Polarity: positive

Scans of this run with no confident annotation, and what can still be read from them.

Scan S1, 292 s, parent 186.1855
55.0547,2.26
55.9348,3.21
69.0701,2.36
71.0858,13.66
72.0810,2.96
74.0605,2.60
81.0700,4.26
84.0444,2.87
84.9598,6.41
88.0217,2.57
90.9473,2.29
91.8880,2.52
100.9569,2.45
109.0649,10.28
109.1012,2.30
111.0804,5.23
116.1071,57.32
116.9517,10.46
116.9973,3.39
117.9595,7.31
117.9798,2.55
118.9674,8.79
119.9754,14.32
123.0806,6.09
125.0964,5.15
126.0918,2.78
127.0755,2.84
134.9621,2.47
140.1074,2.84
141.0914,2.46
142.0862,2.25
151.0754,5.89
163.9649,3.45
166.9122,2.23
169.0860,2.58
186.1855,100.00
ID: Likely formula C11H23NO ([M+H]+, ion C11H24NO+).
Peaks:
- 186.1855: C11H24NO+ precursor
- 116.1071: C6H14NO+ loss of C5H10
- 109.1012: C8H13+ loss of C3H11NO
- 81.0700: C6H9+
- 74.0605: C3H8NO+
- 72.0810: C4H10N+
- 71.0858: C5H11+
- 69.0701: C5H9+
Candidates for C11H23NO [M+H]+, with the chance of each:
- N-isopentyl-4-methylpentanamide, CC(C)CCNC(=O)CCC(C)C 6%
- CCC(C)CNC(=O)C(C)C(C)C (in silico) 6%
- none of these 88%

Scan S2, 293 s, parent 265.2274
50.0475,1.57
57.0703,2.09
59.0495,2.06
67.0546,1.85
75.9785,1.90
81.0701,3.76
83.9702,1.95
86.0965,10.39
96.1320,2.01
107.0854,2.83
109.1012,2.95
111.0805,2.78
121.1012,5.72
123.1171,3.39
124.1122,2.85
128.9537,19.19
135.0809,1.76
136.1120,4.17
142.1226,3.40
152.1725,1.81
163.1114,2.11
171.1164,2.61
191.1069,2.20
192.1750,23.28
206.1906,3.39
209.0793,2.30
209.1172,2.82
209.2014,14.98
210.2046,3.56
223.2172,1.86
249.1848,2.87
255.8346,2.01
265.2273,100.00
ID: Ion formula probably C16H29N2O+.
Peaks:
- 265.2273: C16H29N2O+ precursor
- 223.2172: C14H27N2+ loss of C2H2O
- 209.2014: C13H25N2+ loss of C3H4O
- 206.1906: C14H24N+ loss of C2H5NO
- 192.1750: C13H22N+ loss of C3H7NO
- 163.1114: C11H15O+
- 142.1226: C8H16NO+
- 136.1120: C9H14N+
- 135.0809: C9H11O+
- 124.1122: C8H14N+
- 123.1171: C9H15+
- 121.1012: C9H13+
- 111.0805: C7H11O+
- 109.1012: C8H13+
- 107.0854: C8H11+
- 86.0965: C5H12N+
- 81.0701: C6H9+
- 67.0546: C5H7+
- 59.0495: C3H7O+
- 57.0703: C4H9+

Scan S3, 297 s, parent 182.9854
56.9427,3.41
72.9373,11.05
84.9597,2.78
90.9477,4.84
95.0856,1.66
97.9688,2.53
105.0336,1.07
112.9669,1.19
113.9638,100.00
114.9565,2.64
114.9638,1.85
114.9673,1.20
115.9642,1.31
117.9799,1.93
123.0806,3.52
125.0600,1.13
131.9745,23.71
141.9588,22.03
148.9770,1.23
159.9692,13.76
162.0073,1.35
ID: Reads as inorganic or metal-containing ion.

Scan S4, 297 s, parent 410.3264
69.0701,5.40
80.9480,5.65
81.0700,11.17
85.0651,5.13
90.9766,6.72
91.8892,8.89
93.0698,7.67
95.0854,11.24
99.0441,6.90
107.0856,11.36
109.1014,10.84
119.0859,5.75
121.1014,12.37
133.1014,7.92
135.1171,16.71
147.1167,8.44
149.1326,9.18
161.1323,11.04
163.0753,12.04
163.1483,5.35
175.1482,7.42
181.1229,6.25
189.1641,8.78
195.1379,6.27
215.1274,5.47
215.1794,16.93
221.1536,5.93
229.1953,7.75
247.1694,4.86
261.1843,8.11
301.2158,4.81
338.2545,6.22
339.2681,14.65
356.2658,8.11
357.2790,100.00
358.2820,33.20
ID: Likely Deoxycholic acid, CC(CCC(=O)O)C1CCC2C3CCC4CC(O)CCC4(C)C3CC(O)C12C or a close isomer (C24H40O4, [M+NH4]+). Likely class: Steroids and steroid derivatives.
Peaks:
- 357.2790: C24H37O2+ loss of 2 H2O + NH3
- 339.2681: C24H35O+ loss of H9NO3
- 221.1536: C14H21O2+
- 215.1794: C16H23+
- 215.1274: C11H19O4+
- 195.1379: C12H19O2+
- 189.1641: C14H21+
- 181.1229: C11H17O2+
- 175.1482: C13H19+
- 163.1483: C12H19+
- 163.0753: C10H11O2+
- 161.1323: C12H17+
- 149.1326: C11H17+
- 147.1167: C11H15+
- 135.1171: C10H15+
- 133.1014: C10H13+
- 121.1014: C9H13+
- 119.0859: C9H11+
- 109.1014: C8H13+
- 107.0856: C8H11+
- 99.0441: C5H7O2+
- 95.0854: C7H11+
- 93.0698: C7H9+
- 85.0651: C5H9O+
- 81.0700: C6H9+
- 69.0701: C5H9+
Candidates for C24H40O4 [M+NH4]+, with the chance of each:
- Deoxycholic acid, CC(CCC(=O)O)C1CCC2C3CCC4CC(O)CCC4(C)C3CC(O)C12C 40%
- Hyodeoxycholic acid, CC(CCC(=O)O)C1CCC2C3CC(O)C4CC(O)CCC4(C)C3CCC12C 8%
- ChenoDeoxyCholic acid, CC(CCC(=O)O)C1CCC2C3C(O)CC4CC(O)CCC4(C)C3CCC12C 8%
- CC(CCC(=O)O)C1CCC2C3CCC4CC(O)CCC4(C)C3C(O)CC12C 4%
- 11beta,12beta-Dihydroxy-5beta-cholan-24-oic Acid, CC(CCC(=O)O)C1CCC2C3CCC4CCCCC4(C)C3C(O)C(O)C12C 4%
- none of these 36%

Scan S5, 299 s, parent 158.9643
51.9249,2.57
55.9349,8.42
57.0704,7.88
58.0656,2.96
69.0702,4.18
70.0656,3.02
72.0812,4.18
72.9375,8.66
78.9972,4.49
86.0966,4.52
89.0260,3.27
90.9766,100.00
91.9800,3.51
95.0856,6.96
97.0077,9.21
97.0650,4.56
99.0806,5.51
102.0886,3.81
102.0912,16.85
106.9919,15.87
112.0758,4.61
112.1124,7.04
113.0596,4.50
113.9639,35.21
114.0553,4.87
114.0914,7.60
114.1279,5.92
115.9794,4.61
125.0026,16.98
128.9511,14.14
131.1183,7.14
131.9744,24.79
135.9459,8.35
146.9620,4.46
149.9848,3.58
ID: Reads as inorganic or metal-containing ion. This scan alone may not settle the call.

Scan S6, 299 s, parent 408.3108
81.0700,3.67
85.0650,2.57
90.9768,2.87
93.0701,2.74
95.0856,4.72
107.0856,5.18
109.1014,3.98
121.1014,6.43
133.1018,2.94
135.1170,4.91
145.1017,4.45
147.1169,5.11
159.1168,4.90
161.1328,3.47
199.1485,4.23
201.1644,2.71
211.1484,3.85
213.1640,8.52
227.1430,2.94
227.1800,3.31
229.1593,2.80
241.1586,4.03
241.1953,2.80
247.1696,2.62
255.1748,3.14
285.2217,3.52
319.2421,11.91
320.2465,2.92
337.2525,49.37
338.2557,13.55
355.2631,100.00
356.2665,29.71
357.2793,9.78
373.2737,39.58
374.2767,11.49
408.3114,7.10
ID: [M+NH4]+ of C24H38O4; a weak lead is 7alpha-hydroxy-3-oxo-5beta-cholan-24-oate, CC(CCC(=O)O)C1CCC2C3C(O)CC4CC(=O)CCC4(C)C3CCC12C or something close to it. Likely class: Steroids and steroid derivatives.
Peaks:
- 408.3114: C24H42NO4+ precursor
- 373.2737: C24H37O3+ loss of H2O + NH3
- 355.2631: C24H35O2+ loss of 2 H2O + NH3
- 337.2525: C24H33O+ loss of H9NO3
- 319.2421: C24H31+ loss of H11NO4
- 213.1640: C16H21+
- 199.1485: C15H19+
- 159.1168: C12H15+
- 147.1169: C11H15+
- 145.1017: C11H13+
- 135.1170: C10H15+
- 121.1014: C9H13+
- 107.0856: C8H11+
- 95.0856: C7H11+
Candidates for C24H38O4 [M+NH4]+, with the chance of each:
- 7alpha-hydroxy-3-oxo-5beta-cholan-24-oate, CC(CCC(=O)O)C1CCC2C3C(O)CC4CC(=O)CCC4(C)C3CCC12C 41%
- 12alpha-hydroxy-3-oxo-5beta-cholan-24-oate, CC(CCC(=O)O)C1CCC2C3CCC4CC(=O)CCC4(C)C3CC(O)C12C 24%
- 3beta-Hydroxy-11-oxo-5beta-cholan-24-oic Acid, CC(CCC(=O)O)C1CCC2C3CCC4CC(O)CCC4(C)C3C(=O)CC12C 6%
- CC(CCC(=O)O)C1CCC2C3CC(=O)C4CC(O)CCC4(C)C3CCC12C 5%
- none of these 24%

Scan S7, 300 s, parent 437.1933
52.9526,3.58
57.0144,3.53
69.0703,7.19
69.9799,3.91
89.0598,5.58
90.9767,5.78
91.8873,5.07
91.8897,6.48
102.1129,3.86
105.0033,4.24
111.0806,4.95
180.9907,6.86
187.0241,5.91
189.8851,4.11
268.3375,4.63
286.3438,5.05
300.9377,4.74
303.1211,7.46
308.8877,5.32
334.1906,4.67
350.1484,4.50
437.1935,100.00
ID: Ion formula probably C24H30NaO6+.

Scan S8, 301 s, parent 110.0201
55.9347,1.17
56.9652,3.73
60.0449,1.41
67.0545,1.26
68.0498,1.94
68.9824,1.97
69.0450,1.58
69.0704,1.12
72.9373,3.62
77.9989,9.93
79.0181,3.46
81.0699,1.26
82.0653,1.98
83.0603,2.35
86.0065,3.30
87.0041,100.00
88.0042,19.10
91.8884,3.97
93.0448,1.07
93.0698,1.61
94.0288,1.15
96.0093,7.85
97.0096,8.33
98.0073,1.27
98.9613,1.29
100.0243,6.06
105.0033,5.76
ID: Probably not a sample metabolite as such: magnesium adduct ion, MgC2H4N3O+.

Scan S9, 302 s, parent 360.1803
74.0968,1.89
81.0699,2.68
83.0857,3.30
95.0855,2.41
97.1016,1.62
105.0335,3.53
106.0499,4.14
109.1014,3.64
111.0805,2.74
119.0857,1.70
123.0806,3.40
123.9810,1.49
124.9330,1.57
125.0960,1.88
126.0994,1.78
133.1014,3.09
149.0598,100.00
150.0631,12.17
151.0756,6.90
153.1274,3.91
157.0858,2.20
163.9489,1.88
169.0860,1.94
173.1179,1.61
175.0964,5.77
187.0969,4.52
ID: Ion formula probably C20H26NO5+.
Peaks:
- 187.0969: C9H15O4+
- 175.0964: C8H15O4+
- 151.0756: C9H11O2+
- 149.0598: C9H9O2+

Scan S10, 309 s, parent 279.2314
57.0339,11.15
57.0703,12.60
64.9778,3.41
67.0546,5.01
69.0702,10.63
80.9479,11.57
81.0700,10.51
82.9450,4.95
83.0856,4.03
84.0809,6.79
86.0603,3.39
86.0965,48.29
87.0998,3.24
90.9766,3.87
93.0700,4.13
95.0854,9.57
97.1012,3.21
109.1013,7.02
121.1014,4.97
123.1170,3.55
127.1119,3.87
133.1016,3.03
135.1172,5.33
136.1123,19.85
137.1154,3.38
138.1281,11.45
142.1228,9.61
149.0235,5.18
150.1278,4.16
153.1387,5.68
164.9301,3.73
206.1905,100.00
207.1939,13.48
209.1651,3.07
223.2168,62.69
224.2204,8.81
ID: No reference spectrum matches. No formula scored well. Fragments with one fitting formula: 135.1172 C10H15+, 109.1013 C8H13+, 95.0854 C7H11+, 86.0965 C5H12N+, 81.0700 C6H9+, 69.0702 C5H9+, 67.0546 C5H7+, 57.0703 C4H9+, 57.0339 C3H5O+. Possible markers: 86.0965 (leucine or isoleucine immonium).

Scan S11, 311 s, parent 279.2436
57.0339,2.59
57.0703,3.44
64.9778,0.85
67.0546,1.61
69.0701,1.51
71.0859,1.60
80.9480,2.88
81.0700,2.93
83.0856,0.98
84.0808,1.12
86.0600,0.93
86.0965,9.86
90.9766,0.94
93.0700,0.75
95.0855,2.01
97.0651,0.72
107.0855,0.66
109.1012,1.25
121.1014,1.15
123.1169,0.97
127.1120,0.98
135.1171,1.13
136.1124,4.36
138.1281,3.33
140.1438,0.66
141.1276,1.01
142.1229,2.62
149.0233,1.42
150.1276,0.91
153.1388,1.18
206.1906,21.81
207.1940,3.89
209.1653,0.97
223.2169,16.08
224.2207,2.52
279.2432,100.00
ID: Ion formula probably C17H31N2O+.
Peaks:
- 279.2432: C17H31N2O+ precursor
- 223.2169: C14H27N2+ loss of C3H4O
- 209.1653: C12H21N2O+ loss of C5H10
- 206.1906: C14H24N+ loss of C3H7NO
- 153.1388: C9H17N2+
- 150.1276: C10H16N+
- 142.1229: C8H16NO+
- 141.1276: C9H17O+
- 138.1281: C9H16N+
- 136.1124: C9H14N+
- 135.1171: C10H15+
- 127.1120: C8H15O+
- 123.1169: C9H15+
- 121.1014: C9H13+
- 109.1012: C8H13+
- 95.0855: C7H11+
- 86.0965: C5H12N+
- 86.0600: C4H8NO+
- 84.0808: C5H10N+
- 83.0856: C6H11+
- 81.0700: C6H9+
- 71.0859: C5H11+
- 69.0701: C5H9+
- 67.0546: C5H7+
- 57.0703: C4H9+
- 57.0339: C3H5O+

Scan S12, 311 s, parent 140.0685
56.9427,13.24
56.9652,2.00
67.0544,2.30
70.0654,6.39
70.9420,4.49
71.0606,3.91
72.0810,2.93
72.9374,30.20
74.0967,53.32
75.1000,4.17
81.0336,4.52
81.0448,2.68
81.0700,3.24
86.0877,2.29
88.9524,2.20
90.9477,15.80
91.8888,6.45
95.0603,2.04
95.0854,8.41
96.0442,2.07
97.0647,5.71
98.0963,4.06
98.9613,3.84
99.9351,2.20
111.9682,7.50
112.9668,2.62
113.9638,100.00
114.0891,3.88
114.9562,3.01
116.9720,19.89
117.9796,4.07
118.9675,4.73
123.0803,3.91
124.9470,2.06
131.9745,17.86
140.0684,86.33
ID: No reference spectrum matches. No formula scored well. Fragments with one fitting formula: 97.0647 C6H9O+, 70.0654 C4H8N+.

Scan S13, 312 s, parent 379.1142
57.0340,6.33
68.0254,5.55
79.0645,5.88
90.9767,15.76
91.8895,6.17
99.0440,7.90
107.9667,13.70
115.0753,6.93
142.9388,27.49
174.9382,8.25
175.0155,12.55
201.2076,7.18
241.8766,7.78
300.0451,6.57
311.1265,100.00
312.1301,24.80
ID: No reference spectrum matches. No formula scored well. Fragments with one fitting formula: 115.0753 C6H11O2+, 99.0440 C5H7O2+, 57.0340 C3H5O+.

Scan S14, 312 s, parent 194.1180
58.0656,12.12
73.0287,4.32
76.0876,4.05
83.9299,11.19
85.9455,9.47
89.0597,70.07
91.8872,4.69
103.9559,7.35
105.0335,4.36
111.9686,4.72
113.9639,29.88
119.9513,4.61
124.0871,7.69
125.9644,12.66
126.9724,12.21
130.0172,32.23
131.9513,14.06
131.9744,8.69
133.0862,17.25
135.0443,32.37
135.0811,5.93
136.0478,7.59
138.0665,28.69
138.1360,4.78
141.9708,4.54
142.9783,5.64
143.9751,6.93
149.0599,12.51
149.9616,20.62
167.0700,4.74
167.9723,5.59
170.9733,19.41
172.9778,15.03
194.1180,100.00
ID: The ion is C11H16NO2+. This scan alone may not settle the call.

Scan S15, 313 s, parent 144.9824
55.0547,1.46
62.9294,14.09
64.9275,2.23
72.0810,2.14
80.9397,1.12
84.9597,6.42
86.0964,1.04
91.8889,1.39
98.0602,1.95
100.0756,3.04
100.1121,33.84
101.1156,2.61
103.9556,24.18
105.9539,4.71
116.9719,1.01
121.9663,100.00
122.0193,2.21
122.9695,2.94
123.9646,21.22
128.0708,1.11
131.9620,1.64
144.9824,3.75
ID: Reads as inorganic or metal-containing ion.

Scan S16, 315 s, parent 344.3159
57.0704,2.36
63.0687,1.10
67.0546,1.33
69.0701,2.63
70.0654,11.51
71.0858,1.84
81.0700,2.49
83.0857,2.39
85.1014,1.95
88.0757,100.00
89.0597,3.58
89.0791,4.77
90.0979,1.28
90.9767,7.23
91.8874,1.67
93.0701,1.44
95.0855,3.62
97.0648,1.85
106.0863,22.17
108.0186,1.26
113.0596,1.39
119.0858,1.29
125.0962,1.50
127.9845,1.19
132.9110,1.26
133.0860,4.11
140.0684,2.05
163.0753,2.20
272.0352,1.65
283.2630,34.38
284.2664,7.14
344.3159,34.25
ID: [M+H]+ of C20H41NO3; a weak lead is N,N-bis(2-hydroxyethyl)hexadecanamide, CCCCCCCCCCCCCCCC(=O)N(CCO)CCO or something close to it. Likely class: Fatty Acyls.
Peaks:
- 344.3159: C20H42NO3+ precursor
- 283.2630: C18H35O2+ loss of C2H7NO
- 106.0863: C4H12NO2+
- 88.0757: C4H10NO+
- 70.0654: C4H8N+
Candidates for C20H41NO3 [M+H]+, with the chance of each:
- N,N-bis(2-hydroxyethyl)hexadecanamide, CCCCCCCCCCCCCCCC(=O)N(CCO)CCO 64%
- 2-(2-hydroxyethylamino)ethyl hexadecanoate, CCCCCCCCCCCCCCCC(=O)OCCNCCO (in silico) 4%
- none of these 32%
